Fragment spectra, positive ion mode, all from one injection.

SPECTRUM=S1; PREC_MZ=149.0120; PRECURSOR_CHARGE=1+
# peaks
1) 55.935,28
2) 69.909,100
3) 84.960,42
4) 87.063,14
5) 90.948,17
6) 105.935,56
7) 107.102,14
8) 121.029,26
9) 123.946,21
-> Reads as inorganic or metal-containing ion. A better scan would help confirm this. It comes off at 398 s. Collision energy 30.

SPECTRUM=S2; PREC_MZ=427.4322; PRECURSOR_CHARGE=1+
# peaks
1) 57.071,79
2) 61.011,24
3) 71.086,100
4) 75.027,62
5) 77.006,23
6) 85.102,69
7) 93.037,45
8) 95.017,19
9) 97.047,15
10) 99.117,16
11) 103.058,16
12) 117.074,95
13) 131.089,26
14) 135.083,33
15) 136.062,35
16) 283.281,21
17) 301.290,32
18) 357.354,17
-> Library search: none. No confident formula. Low-mass fragments fit 136.062 C5H6N5+, 99.117 C7H15+, 85.102 C6H13+, 71.086 C5H11+. Possible markers: 136.062 (protonated adenine). It comes off at 398 s. Collision energy 30.

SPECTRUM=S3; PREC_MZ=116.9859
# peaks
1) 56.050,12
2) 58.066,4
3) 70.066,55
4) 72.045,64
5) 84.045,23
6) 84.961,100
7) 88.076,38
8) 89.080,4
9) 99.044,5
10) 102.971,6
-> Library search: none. No confident formula. Neutral losses: CH4O to 84.961. It comes off at 398 s. Collision energy 30.

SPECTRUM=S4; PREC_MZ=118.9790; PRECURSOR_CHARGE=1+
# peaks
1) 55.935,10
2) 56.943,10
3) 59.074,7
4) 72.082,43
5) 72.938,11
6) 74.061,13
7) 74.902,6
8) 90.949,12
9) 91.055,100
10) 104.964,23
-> Reads as inorganic or metal-containing ion. A better scan would help confirm this. It comes off at 398 s. Collision energy 30.

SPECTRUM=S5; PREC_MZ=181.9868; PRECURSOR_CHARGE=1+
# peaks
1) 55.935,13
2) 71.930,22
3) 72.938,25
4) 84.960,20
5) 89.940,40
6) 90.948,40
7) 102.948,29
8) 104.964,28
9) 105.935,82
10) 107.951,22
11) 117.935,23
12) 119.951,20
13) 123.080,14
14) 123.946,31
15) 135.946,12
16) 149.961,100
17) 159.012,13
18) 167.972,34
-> Reads as inorganic or metal-containing ion. It comes off at 398 s. Collision energy 30.

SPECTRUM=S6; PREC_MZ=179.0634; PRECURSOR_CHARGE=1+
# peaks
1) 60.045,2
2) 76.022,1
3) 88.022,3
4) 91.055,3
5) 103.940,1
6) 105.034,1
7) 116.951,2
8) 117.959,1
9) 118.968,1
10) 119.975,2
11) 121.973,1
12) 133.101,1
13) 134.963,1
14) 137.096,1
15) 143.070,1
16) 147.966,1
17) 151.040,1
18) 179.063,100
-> Reads as inorganic or metal-containing ion. A better scan would help confirm this. It comes off at 399 s. Collision energy 30.

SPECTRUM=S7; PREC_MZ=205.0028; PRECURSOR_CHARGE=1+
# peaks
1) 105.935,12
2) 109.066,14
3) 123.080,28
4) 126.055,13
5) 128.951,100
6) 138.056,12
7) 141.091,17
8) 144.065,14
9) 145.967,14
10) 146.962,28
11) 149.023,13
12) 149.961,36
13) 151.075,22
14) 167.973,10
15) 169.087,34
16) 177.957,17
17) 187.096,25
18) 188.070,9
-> Likely iron adduct ion: FeC5H11NO4+. It comes off at 399 s. Collision energy 30.

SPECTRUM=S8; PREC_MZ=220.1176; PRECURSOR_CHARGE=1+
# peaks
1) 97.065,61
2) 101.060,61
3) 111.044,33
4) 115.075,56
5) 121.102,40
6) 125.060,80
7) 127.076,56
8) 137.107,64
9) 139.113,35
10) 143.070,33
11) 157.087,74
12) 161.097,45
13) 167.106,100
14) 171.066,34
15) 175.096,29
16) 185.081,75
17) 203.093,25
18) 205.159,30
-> The ion is C9H18NO5+. It comes off at 399 s. Collision energy 30.
Assigned peaks: 203.093 = C9H15O5+ loss of NH3; 185.081 = C9H13O4+ loss of H2O + NH3; 171.066 = C8H11O4+ loss of CH7NO; 157.087 = C8H13O3+ loss of CH5NO2; 143.070 = C7H11O3+ loss of C2H7NO2; 127.076 = C7H11O2+ loss of C2H7NO3; 125.060 = C7H9O2+ loss of C2H9NO3; 115.075 = C6H11O2+; 111.044 = C6H7O2+; 101.060 = C5H9O2+; 97.065 = C6H9O+

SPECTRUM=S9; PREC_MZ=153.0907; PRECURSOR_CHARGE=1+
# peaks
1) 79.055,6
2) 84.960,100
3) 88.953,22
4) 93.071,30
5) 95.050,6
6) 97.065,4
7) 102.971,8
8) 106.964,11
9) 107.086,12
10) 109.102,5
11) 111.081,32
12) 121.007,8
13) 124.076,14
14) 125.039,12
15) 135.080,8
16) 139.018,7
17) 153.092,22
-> Likely formula C9H12O2 ([M+H]+, ion C9H13O2+). Some main peaks are unassigned, so the spectrum may be mixed. It comes off at 400 s. Collision energy 30.

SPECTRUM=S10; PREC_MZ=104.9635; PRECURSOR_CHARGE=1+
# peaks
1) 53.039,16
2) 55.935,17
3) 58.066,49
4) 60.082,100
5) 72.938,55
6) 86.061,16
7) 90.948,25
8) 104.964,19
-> Likely iron adduct ion: FeCH5O2+. It comes off at 400 s. Collision energy 30.

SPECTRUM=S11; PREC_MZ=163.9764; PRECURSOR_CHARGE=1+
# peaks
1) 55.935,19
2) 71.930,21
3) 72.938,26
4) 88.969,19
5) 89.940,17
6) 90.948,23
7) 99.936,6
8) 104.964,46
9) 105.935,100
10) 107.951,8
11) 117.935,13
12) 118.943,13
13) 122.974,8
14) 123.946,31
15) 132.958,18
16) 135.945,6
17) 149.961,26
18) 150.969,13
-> Reads as inorganic or metal-containing ion. It comes off at 400 s. Collision energy 30.

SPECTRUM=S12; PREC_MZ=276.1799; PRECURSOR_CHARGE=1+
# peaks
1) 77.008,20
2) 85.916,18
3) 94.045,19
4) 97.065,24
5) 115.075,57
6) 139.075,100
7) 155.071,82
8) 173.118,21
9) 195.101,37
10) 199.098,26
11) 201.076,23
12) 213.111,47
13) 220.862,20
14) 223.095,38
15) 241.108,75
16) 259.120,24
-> Likely formula C13H22O5 ([M+NH4]+, ion C13H26NO5+). Some main peaks are unassigned, so the spectrum may be mixed. It comes off at 401 s. Collision energy 30.

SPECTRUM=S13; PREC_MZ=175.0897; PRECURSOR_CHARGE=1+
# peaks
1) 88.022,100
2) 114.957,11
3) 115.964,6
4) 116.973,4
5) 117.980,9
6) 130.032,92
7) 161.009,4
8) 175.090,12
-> Likely formula C7H14N2OS ([M+H]+, ion C7H15N2OS+). It comes off at 401 s. Collision energy 30.
Assigned peaks: 175.090 = C7H15N2OS+ (precursor); 130.032 = C5H8NOS+ loss of C2H7N; 88.022 = C3H6NS+ loss of C4H9NO
Structure candidates for C7H14N2OS [M+H]+, most likely first: 0.37 N,N-dimethylmorpholine-4-carbothioamide, CN(C)C(=S)N1CCOCC1; 0.63 none of these

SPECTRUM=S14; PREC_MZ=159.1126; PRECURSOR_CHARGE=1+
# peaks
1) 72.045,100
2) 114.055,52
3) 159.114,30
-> [M+H]+ of C7H14N2O2; a weak lead is N,N-dimethylmorpholine-4-carboxamide, CN(C)C(=O)N1CCOCC1 or something close to it. It comes off at 402 s. Collision energy 30.
Assigned peaks: 159.114 = C7H15N2O2+ (precursor); 114.055 = C5H8NO2+ loss of C2H7N; 72.045 = C3H6NO+ loss of C4H9NO
Structure candidates for C7H14N2O2 [M+H]+, most likely first: 0.39 N,N-dimethylmorpholine-4-carboxamide, CN(C)C(=O)N1CCOCC1; 0.61 none of these

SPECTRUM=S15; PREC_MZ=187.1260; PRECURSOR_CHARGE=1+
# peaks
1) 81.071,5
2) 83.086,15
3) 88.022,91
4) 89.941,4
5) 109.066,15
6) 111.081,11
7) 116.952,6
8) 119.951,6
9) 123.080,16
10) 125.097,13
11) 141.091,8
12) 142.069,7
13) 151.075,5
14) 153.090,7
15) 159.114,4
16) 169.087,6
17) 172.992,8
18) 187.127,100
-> Ion formula probably C9H19N2S+. A better scan would help confirm this. It comes off at 403 s. Collision energy 30.
Assigned peaks: 187.127 = C9H19N2S+ (precursor); 142.069 = C7H12NS+ loss of C2H7N; 88.022 = C3H6NS+ loss of C6H13N; 83.086 = C6H11+; 81.071 = C6H9+
Structure candidates for C9H18N2S [M+H]+, most likely first: 0.28 3-cyclohexyl-1,1-dimethylthiourea, CN(C)C(=S)NC1CCCCC1; 0.72 none of these

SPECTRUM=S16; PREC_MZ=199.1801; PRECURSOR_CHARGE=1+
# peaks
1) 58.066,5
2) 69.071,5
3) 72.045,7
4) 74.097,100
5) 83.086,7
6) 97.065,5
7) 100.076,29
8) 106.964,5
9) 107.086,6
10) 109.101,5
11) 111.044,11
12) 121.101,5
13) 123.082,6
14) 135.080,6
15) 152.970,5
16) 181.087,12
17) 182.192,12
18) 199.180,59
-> Likely formula C11H22N2O ([M+H]+, ion C11H23N2O+). Class: Organic carbonic acids and derivatives. It comes off at 403 s. Collision energy 30.
Assigned peaks: 199.180 = C11H23N2O+ (precursor); 121.101 = C9H13+ loss of C2H10N2O; 109.101 = C8H13+ loss of C3H10N2O; 107.086 = C8H11+ loss of C3H12N2O; 100.076 = C5H10NO+ loss of C6H13N; 97.065 = C6H9O+; 83.086 = C6H11+; 74.097 = C4H12N+; 72.045 = C3H6NO+; 69.071 = C5H9+; 58.066 = C3H8N+
Structure candidates for C11H22N2O [M+H]+, most likely first: 0.42 3-cyclohexyl-1,1-diethylurea, CCN(CC)C(=O)NC1CCCCC1; 0.06 3-(cyclopentylmethyl)-1,1-diethylurea, CCN(CC)C(=O)NCC1CCCC1; 0.52 none of these

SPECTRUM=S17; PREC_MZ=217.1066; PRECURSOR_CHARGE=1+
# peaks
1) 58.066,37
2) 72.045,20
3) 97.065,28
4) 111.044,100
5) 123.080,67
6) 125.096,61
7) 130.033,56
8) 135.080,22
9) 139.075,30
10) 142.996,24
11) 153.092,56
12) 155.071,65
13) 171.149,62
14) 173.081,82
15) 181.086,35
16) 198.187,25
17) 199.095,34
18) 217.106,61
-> Ion formula probably C10H17O5+. It comes off at 404 s. Collision energy 30.
Assigned peaks: 217.106 = C10H17O5+ (precursor); 181.086 = C10H13O3+ loss of 2 H2O; 173.081 = C8H13O4+ loss of C2H4O; 155.071 = C8H11O3+ loss of C2H6O2; 153.092 = C9H13O2+ loss of CH2O2 + H2O; 139.075 = C8H11O2+ loss of C2H6O3; 135.080 = C9H11O+ loss of CH6O4; 125.096 = C8H13O+ loss of C2H4O4; 123.080 = C8H11O+ loss of C2H6O4; 111.044 = C6H7O2+; 97.065 = C6H9O+

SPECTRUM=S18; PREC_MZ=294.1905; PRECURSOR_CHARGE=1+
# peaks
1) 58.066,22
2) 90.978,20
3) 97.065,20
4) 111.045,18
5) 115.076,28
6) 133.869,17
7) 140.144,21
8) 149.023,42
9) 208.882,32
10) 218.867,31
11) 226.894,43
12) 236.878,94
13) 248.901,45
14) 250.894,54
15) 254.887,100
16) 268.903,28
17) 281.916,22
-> Reads as inorganic or metal-containing ion. It comes off at 405 s. Collision energy 30.

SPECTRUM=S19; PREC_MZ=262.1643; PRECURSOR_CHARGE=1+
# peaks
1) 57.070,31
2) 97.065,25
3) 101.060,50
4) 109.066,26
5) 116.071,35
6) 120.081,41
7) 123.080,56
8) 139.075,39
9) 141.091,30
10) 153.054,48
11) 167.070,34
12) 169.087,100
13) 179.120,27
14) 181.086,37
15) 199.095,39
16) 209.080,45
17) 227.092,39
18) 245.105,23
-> Ion formula probably C12H24NO5+. It comes off at 406 s. Collision energy 30.
Assigned peaks: 181.086 = C10H13O3+ loss of C2H11NO2; 169.087 = C9H13O3+ loss of C3H11NO2; 141.091 = C8H13O2+; 139.075 = C8H11O2+; 123.080 = C8H11O+; 120.081 = C8H10N+; 116.071 = C5H10NO2+; 109.066 = C7H9O+; 101.060 = C5H9O2+; 97.065 = C6H9O+; 57.070 = C4H9+

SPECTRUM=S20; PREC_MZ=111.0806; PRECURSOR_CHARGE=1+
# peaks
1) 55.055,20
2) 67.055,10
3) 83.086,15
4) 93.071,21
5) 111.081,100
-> Likely formula C7H10O ([M+H]+, ion C7H11O+). It comes off at 406 s. Collision energy 30.
Assigned peaks: 111.081 = C7H11O+ (precursor); 93.071 = C7H9+ loss of H2O; 83.086 = C6H11+ loss of CO; 67.055 = C5H7+ loss of C2H4O; 55.055 = C4H7+ loss of C3H4O

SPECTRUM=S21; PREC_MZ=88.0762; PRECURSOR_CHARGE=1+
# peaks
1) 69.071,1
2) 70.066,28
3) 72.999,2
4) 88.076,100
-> The ion is C4H10NO+. It comes off at 407 s. Collision energy 30.
Assigned peaks: 88.076 = C4H10NO+ (precursor); 70.066 = C4H8N+ loss of H2O
Structure candidates, most likely first: 0.28 Diethanolamine, OCCNCCO as [M+H-H2O]+; 0.05 1,2-dimethylaziridin-2-ol, CN1CC1(C)O as [M+H]+; 0.04 2-(1-Aziridinyl)ethanol, OCCN1CC1 as [M+H]+; 0.63 none of these

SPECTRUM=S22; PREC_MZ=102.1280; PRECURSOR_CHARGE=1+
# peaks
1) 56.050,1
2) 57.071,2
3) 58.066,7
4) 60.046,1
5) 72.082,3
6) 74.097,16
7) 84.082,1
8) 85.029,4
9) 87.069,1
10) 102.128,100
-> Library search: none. No confident formula. Neutral losses: C2H4 to 74.097, C2H7N to 57.071. Low-mass fragments fit 74.097 C4H12N+. It comes off at 408 s. Collision energy 30.

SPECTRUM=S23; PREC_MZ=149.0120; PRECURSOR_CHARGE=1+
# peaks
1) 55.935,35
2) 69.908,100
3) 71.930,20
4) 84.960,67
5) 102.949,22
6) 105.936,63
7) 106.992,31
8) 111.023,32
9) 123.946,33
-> Reads as inorganic or metal-containing ion. It comes off at 408 s. Collision energy 30.

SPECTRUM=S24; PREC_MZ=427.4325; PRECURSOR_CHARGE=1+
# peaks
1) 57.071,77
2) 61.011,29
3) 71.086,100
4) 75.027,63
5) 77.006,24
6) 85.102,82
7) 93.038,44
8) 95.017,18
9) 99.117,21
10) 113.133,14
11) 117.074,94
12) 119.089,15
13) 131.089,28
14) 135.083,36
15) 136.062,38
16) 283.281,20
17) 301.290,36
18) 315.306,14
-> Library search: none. No confident formula. Low-mass fragments fit 136.062 C5H6N5+, 99.117 C7H15+, 85.102 C6H13+, 71.086 C5H11+. Possible markers: 136.062 (protonated adenine). It comes off at 409 s. Collision energy 30.

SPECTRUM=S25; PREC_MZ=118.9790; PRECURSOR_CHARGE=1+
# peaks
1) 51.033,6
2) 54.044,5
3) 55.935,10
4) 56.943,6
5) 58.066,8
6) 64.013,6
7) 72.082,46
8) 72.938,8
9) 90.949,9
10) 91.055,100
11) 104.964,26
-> Reads as inorganic or metal-containing ion. A better scan would help confirm this. It comes off at 409 s. Collision energy 30.

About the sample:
Organism: Homo sapiens
Instrument: Agilent 6545 QTOF
Extract: 80% methanol
Material: breast cancer cells
Genotype: KDM2B knockdown (shKDM2B)
Strain: MDA-MB-231
This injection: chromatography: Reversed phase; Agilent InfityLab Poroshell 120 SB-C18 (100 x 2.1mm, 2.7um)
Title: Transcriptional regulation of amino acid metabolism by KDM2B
